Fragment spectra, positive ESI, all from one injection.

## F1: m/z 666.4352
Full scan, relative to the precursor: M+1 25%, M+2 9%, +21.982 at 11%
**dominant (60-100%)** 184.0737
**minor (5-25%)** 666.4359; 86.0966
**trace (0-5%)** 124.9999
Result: Tentatively the lipid PC 25:1;O2 (C33H64NO10P, [M+H]+). This scan alone may not settle the call. Confidence 0.65. Elutes at 1.9 min. Collision energy 30.

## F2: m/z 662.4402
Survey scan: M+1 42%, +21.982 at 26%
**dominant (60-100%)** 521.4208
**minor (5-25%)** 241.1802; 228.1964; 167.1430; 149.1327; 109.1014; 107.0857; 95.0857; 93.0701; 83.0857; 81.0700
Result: Losses from the precursor: C2H8NO4P to 521.4208. Best ion formula, uncertain: C34H65NO9P+. Confidence 0.78. Elutes at 2.1 min. Collision energy 30.

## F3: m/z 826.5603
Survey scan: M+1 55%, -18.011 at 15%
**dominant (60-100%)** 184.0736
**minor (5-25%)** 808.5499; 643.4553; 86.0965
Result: Losses from the precursor: H2O to 808.5499. Best ion formula, uncertain: C45H81NO10P+. Likely class: Glycerophospholipids. This scan alone may not settle the call. Confidence 0.72. Elutes at 3.2 min. Collision energy 30.
Chance of each structure for C45H80NO10P [M+H]+: CCCCCCCCCCCCCCCCC(=O)OCC(COP(=O)([O-])OCC[N+](C)(C)C)OC(=O)CCCC=CCC1C=CC(=O)C1C=CC(O)CCCCC 0.08; CCCCCCCCCCCCCCCCC(=O)OC(COC(=O)CCCC=CCC1C=CC(=O)C1C=CC(O)CCCCC)COP(=O)([O-])OCC[N+](C)(C)C 0.04; other 0.88

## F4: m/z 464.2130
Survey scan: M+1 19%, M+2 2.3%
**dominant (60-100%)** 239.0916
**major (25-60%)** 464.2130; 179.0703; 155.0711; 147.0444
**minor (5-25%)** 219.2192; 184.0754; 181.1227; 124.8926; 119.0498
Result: Best ion formula, uncertain: C20H34NO11+. Confidence 0.50. Elutes at 0.5 min. Collision energy 30.

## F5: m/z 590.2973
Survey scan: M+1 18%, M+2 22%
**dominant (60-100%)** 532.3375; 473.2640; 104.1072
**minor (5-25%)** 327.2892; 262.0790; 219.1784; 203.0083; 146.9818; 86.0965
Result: By mass alone: 104.1072 C5H14NO+, 86.0965 C5H12N+. Possible markers: 104.1072 (choline). No confident formula. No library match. Elutes at 1.7 min. Collision energy 30.

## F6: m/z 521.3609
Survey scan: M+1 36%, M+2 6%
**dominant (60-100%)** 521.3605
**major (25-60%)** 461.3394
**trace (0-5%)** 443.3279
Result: Losses from the precursor: C2H4O2 to 461.3394. Best ion formula, uncertain: C32H50NaO4+. Confidence 0.80. Elutes at 2.6 min. Collision energy 30.

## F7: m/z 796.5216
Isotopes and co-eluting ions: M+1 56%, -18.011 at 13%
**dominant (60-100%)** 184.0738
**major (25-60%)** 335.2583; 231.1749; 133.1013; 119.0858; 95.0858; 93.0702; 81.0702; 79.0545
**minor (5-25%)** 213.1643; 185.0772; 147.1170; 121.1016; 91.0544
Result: By mass alone: 133.1013 C10H13+, 95.0858 C7H11+, 81.0702 C6H9+. No confident formula. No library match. Elutes at 3.0 min. Collision energy 30.

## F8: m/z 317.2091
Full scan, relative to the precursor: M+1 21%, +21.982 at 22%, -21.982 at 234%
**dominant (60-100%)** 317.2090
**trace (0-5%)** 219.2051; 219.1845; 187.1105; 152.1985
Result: Ion formula C18H30NaO3+; adduct and structure open. This ion alone may not settle the call. Elutes at 1.2 min. Collision energy 30.

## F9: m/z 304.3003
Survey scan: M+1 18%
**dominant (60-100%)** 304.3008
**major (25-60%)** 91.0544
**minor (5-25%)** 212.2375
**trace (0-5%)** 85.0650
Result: Likely formula C21H38N ([M]+, ion C21H38N+). Likely class: Benzene and substituted derivatives. Confidence 0.82. Elutes at 1.0 min. Collision energy 30.
Chance of each structure for C21H38N [M]+: Benzododecinium, CCCCCCCCCCCC[N+](C)(C)Cc1ccccc1 0.30; benzyl-dodecan-2-yl-dimethylazanium, CCCCCCCCCCC(C)[N+](C)(C)Cc1ccccc1 0.05; other 0.65

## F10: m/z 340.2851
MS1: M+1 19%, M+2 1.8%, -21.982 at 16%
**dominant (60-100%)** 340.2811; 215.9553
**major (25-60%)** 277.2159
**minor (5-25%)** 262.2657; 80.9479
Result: Best ion formula, uncertain: C20H38NO3+. This scan alone may not settle the call. Elutes at 1.2 min. Collision energy 30.

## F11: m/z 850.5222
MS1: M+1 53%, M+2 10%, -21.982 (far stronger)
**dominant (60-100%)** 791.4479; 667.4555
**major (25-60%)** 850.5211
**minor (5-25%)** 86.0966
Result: Losses from the precursor: C3H9N to 791.4479. Likely formula C44H78NO11P ([M+Na]+, ion C44H78NNaO11P+). Likely class: Glycerophospholipids. Confidence 0.99. Elutes at 3.0 min. Collision energy 30.
Chance of each structure for C44H78NO11P [M+Na]+: CCCCCC=CCC1C(=CC2OC2CCCC(=O)OC(COC(=O)CCCCCCCCCCCCCCC)COP(=O)([O-])OCC[N+](C)(C)C)C(=O)CC1O 0.25; CCCCCC=CCC=CCCCCCCCC(=O)OCC(COP(=O)([O-])OCC[N+](C)(C)C)OC(=O)CC=CCC1C(O)CC(O)C1C=CC(O)CCCCC 0.07; CCCCCC=CCC=CCCCCCCCC(=O)OC(COC(=O)CC=CCC1C(O)CC(O)C1C=CC(O)CCCCC)COP(=O)([O-])OCC[N+](C)(C)C 0.06; other 0.62

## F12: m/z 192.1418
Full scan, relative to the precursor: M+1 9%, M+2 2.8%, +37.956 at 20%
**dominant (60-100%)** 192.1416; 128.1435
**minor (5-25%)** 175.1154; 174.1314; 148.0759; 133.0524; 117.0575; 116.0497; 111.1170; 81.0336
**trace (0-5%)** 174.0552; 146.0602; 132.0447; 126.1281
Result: Losses from the precursor: NH3 to 175.1154, H2O to 174.1314. [M+H]+ of C9H21NOS, probably 8-aminooctyl-methyl-oxidosulfanium, C[S+]([O-])CCCCCCCCN. Confidence 0.71. Elutes at 0.4 min. Collision energy 30.
Chance of each structure for C9H21NOS [M+H]+: 8-aminooctyl-methyl-oxidosulfanium, C[S+]([O-])CCCCCCCCN 0.71; other 0.29

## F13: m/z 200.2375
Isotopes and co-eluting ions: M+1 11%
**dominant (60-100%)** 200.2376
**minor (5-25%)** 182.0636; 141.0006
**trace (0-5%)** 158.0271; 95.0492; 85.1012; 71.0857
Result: By mass alone: 85.1012 C6H13+, 71.0857 C5H11+. No confident formula. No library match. Elutes at 0.7 min. Collision energy 30.

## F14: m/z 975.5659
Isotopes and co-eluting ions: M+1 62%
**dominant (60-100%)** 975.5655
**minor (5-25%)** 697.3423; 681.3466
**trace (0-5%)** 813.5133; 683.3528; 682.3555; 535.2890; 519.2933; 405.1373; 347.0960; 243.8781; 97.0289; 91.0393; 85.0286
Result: Losses from the precursor: C6H10O5 to 813.5133. By mass alone: 97.0289 C5H5O2+, 91.0393 C3H7O3+, 85.0286 C4H5O2+. No confident formula. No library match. Elutes at 3.0 min. Collision energy 30.

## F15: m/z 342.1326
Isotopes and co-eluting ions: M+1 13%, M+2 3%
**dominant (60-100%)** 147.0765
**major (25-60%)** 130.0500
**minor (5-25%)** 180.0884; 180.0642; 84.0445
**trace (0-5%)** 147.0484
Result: By mass alone: 147.0765 C5H11N2O3+, 130.0500 C5H8NO3+, 84.0445 C4H6NO+. No confident formula. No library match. Elutes at 0.4 min. Collision energy 30.

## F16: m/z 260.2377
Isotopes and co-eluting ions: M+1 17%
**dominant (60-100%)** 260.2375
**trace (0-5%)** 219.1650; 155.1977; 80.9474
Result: Ion formula C18H30N+; adduct and structure open. This ion alone may not settle the call. Elutes at 1.3 min. Collision energy 30.

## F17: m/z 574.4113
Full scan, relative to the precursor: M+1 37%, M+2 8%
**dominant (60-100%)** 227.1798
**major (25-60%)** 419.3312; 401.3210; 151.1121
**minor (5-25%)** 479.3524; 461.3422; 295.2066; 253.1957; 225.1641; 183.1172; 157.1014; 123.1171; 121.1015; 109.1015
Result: Likely formula C34H52O6 ([M+NH4]+, ion C34H56NO6+). Confidence 0.90. Elutes at 1.9 min. Collision energy 30.

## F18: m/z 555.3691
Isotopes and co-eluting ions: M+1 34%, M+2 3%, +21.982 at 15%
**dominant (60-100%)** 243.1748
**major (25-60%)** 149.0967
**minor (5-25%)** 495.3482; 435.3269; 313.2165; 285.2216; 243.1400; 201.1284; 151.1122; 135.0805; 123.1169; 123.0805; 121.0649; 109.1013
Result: Losses from the precursor: C2H4O2 to 495.3482. Likely formula C34H50O6 ([M+H]+, ion C34H51O6+). Confidence 0.83. Elutes at 2.3 min. Collision energy 30.

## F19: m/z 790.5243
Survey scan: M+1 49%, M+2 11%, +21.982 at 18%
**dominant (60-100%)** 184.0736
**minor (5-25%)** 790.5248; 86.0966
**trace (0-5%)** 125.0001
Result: Best ion formula, uncertain: C41H77NO11P+. Confidence 0.80. Elutes at 2.7 min. Collision energy 30.

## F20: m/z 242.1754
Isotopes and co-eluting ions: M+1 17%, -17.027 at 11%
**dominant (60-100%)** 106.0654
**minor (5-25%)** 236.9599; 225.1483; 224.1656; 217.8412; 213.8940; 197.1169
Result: Losses from the precursor: NH3 to 225.1483, H2O to 224.1656. Best ion formula, uncertain: C13H24NO3+. Confidence 0.68. Elutes at 0.5 min. Collision energy 30.

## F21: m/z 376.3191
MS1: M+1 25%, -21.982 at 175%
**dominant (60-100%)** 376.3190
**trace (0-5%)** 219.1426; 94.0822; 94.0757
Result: Ion formula C22H43NNaO2+; adduct and structure open. This ion alone may not settle the call. Elutes at 2.6 min. Collision energy 30.

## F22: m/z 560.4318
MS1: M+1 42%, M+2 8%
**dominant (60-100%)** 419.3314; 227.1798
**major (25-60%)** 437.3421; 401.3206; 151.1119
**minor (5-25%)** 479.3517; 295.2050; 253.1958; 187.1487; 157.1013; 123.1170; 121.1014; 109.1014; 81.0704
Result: By mass alone: 151.1119 C10H15O+, 123.1170 C9H15+, 109.1014 C8H13+. No confident formula. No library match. Elutes at 1.7 min. Collision energy 30.

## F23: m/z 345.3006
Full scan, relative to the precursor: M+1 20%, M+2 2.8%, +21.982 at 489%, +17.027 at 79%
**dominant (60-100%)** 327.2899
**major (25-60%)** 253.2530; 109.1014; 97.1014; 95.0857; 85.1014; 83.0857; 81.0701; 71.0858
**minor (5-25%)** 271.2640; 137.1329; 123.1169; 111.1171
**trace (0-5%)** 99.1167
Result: Losses from the precursor: H2O to 327.2899. Likely the lipid MG 17:0 (C20H40O4, [M+H]+). Confidence 0.76. Elutes at 3.0 min. Collision energy 30.

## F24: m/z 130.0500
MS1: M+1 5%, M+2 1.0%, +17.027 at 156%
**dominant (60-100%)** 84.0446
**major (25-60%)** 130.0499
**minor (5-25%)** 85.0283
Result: Losses from the precursor: CH2O2 to 84.0446. Ion formula C5H8NO3+; adduct and structure open. Confidence 1.00. Elutes at 0.4 min. Collision energy 30.
Chance of each structure for C5H9NO4 [M+H-H2O]+: glutamic acid, NC(CCC(=O)O)C(=O)O 0.27; other 0.73

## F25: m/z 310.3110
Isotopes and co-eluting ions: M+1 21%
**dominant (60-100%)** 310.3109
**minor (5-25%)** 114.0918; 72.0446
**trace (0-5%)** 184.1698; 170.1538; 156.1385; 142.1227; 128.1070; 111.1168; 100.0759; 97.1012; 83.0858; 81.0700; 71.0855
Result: Likely the lipid FA 18:1 amide of dimethylamine (C20H39NO, [M+H]+). Confidence 0.76. Elutes at 3.2 min. Collision energy 30.

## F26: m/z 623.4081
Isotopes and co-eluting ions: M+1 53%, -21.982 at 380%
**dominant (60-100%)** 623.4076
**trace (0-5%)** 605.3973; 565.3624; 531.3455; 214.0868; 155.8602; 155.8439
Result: Losses from the precursor: H2O to 605.3973. Likely formula C40H56O4 ([M+Na]+, ion C40H56NaO4+). Likely class: Prenol lipids. Confidence 0.89. Elutes at 2.8 min. Collision energy 30.
Chance of each structure for C40H56O4 [M+Na]+: 9'-cis-neoxanthin, CC(C=C=C1C(C)(C)CC(O)CC1(C)O)=CC=CC(C)=CC=CC=C(C)C=CC=C(C)C=CC12OC1(C)CC(O)CC2(C)C 0.12; CC(=O)CC(O)CC(C)=C(C)CC(=O)C(C)=CC=CC(C)=CC=CC=C(C)C=CC=C(C)C=CC1=C(C)CC(O)CC1(C)C (in silico) 0.05; capsorubin, CC(C=CC=C(C)C=CC(=O)C1(C)CC(O)CC1(C)C)=CC=CC=C(C)C=CC=C(C)C=CC(=O)C1(C)CC(O)CC1(C)C 0.03; other 0.80

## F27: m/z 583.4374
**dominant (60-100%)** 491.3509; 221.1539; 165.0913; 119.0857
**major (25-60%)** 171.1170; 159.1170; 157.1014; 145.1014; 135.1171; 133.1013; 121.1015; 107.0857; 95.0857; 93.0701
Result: By mass alone: 165.0913 C10H13O2+, 145.1014 C11H13+, 119.0857 C9H11+. No confident formula. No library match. The spectrum may be mixed. Elutes at 3.1 min. Collision energy 30.

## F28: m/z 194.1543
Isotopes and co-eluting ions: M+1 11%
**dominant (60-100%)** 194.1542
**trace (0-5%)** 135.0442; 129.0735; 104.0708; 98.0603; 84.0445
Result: Ion formula C12H20NO+; adduct and structure open. May be an in-source fragment. Elutes at 3.1 min. Collision energy 30.

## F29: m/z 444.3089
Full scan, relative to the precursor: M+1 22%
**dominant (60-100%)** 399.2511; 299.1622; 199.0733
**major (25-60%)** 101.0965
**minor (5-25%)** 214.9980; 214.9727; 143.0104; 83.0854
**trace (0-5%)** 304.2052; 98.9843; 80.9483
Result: Losses from the precursor: C2H7N to 399.2511. Likely formula C20H43O7P ([M+NH4]+, ion C20H47NO7P+). Confidence 0.83. Elutes at 1.2 min. Collision energy 30.
Chance of each structure for C20H43O7P [M+NH4]+: CCCCCCOCCOP(=O)(OCCOCCCC)OCCOCCCC (in silico) 0.10; other 0.90

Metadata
Organism or sample type: Arabidopsis thaliana
MS platform: Thermo Q Exactive HF hybrid Orbitrap
Sample: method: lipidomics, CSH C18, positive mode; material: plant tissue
Study: Arabidopsis Nit1 knockout metabolomics
